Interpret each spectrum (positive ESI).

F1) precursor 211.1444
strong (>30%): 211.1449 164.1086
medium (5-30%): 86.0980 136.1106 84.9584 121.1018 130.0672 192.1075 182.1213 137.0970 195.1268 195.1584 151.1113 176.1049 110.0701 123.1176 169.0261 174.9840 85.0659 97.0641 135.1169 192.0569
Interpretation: Tentative composition C11H19N2O2+. It comes off at 3.2 min.

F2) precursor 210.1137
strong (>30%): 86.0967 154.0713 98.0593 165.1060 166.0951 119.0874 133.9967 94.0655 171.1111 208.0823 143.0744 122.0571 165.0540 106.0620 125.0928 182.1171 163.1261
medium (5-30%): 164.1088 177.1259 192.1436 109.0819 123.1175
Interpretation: Tentative composition C11H16NO3+. Some main peaks are unassigned, so the spectrum may be mixed. It comes off at 3.3 min.

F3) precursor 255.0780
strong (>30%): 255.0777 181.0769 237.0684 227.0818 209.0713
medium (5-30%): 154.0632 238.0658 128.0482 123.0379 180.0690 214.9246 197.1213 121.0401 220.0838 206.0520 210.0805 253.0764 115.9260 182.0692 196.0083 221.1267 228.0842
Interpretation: C14H11N2O3+; most likely C14H10N2O3 as [M+H]+. No structure assigned. A better scan would help confirm this. Estimated probability 0.78. It comes off at 3.3 min.
Peaks: 255.0777 C14H11N2O3+ (precursor); 227.0818 C13H11N2O2+ loss of CO; 209.0713 C13H9N2O+ loss of CH2O2; 181.0769 C12H9N2+ loss of C2H2O3; 180.0690 C12H8N2+•; 121.0401 C6H5N2O+

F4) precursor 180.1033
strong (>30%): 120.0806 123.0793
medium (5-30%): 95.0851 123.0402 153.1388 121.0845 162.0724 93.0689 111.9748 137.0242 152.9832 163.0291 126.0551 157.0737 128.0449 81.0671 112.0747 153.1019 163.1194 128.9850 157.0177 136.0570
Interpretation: Tentative composition C10H14NO2+. It comes off at 3.3 min.

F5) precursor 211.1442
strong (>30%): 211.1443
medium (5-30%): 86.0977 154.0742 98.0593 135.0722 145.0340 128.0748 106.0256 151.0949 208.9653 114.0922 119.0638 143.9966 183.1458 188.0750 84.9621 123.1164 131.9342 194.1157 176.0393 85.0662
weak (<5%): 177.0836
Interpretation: Tentative composition C11H19N2O2+. It comes off at 3.3 min.

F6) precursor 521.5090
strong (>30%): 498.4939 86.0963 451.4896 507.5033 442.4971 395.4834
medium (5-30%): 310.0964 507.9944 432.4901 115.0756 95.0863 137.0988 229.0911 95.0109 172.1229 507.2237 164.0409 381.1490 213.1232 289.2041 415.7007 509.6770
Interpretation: Low-mass fragments fit 95.0863 C7H11+, 86.0963 C5H12N+. Commonly read as 86.0963 (leucine or isoleucine immonium), though other structures fit. It comes off at 3.3 min.

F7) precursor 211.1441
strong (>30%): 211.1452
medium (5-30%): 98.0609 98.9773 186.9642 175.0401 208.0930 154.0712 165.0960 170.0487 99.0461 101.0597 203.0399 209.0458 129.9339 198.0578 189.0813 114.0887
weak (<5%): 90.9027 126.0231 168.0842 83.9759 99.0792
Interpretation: Tentative composition C11H19N2O2+. It comes off at 3.3 min.

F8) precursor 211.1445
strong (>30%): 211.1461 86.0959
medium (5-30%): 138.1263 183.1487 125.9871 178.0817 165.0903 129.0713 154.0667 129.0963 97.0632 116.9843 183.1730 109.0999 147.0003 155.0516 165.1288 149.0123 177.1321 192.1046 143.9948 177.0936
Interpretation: Neutral losses: CO to 183.1487. Low-mass fragments fit 86.0959 C5H12N+. Commonly read as 86.0959 (leucine or isoleucine immonium), though other structures fit. It comes off at 3.3 min.

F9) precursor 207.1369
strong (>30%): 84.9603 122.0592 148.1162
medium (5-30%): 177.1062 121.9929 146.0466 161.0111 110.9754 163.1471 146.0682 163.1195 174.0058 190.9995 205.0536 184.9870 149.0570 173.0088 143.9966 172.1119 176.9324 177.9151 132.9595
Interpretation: Neutral losses: CO2 to 163.1471. It comes off at 3.3 min.

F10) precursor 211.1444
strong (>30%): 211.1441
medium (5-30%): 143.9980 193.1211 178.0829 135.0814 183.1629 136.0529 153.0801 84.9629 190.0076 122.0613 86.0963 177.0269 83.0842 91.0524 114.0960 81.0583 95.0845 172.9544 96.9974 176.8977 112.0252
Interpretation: Tentative composition C11H19N2O2+. It comes off at 3.4 min.

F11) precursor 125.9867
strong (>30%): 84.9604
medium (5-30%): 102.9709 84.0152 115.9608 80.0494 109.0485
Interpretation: Likely calcium adduct ion: CaC3H4NO2+. Estimated probability 0.65. It comes off at 3.4 min.

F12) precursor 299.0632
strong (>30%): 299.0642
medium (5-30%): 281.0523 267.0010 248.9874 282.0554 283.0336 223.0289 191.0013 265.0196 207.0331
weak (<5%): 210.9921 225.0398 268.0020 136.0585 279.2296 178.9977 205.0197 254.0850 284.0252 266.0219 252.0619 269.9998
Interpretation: Reads as siloxane background ion. Estimated probability 0.95. It comes off at 3.4 min.

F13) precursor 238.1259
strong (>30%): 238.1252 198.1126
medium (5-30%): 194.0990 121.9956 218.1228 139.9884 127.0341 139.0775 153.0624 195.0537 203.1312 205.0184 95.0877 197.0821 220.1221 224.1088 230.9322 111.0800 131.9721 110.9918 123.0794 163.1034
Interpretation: Unassigned. It comes off at 3.4 min.

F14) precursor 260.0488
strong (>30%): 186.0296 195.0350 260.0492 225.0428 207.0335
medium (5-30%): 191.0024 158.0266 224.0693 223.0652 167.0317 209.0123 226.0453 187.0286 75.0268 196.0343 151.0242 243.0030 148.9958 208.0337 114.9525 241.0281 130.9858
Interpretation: Reads as metal adduct ion. Estimated probability 0.54. It comes off at 3.5 min.

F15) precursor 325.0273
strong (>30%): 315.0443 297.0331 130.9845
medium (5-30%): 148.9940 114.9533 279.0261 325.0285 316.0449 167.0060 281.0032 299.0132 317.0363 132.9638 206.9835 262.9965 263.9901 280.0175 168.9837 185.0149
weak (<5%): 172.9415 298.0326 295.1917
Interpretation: Likely calcium adduct ion: CaC9H17O8S+. Estimated probability 0.61. It comes off at 3.5 min.

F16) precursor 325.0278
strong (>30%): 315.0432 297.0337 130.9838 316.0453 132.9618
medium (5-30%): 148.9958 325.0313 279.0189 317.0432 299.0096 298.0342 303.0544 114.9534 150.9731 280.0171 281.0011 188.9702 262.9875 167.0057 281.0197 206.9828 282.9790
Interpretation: Likely calcium adduct ion: CaC9H17O8S+. Estimated probability 0.61. It comes off at 3.6 min.

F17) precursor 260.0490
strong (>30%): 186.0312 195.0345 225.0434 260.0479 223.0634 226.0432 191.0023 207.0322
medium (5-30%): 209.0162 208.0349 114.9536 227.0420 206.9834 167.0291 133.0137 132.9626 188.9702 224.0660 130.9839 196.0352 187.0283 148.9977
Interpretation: Reads as metal adduct ion. Estimated probability 0.54. It comes off at 3.6 min.

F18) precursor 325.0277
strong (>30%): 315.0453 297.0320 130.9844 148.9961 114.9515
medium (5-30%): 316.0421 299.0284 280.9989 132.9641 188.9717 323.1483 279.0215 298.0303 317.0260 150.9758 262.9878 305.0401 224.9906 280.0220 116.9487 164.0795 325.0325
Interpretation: Likely calcium adduct ion: CaC9H17O8S+. Estimated probability 0.61. It comes off at 3.6 min.

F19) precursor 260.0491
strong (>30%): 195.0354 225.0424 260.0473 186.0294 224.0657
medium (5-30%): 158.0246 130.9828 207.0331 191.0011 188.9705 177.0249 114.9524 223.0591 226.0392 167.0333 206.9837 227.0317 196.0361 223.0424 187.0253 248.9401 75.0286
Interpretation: Reads as metal adduct ion. Estimated probability 0.54. It comes off at 3.6 min.

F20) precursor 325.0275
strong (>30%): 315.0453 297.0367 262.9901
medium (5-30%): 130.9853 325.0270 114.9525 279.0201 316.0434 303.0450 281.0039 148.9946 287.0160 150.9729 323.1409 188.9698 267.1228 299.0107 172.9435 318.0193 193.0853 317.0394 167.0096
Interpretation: Likely calcium adduct ion: CaC9H17O8S+. Estimated probability 0.61. It comes off at 3.6 min.

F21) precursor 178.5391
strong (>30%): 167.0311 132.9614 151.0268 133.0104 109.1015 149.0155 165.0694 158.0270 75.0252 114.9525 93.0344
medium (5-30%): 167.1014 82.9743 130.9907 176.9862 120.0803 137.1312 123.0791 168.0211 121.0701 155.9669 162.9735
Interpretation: No annotation. It comes off at 3.6 min.

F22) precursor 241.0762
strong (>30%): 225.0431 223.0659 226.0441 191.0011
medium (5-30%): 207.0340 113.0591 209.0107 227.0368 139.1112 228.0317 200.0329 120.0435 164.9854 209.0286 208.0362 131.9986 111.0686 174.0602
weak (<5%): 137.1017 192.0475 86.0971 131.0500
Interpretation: Reads as siloxane background ion. A better scan would help confirm this. Estimated probability 0.93. It comes off at 3.6 min.

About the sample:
Acquired on: maXis
Run type: blank
Method: maXis
Project: UCSF E lenta cultures of 30 isolates
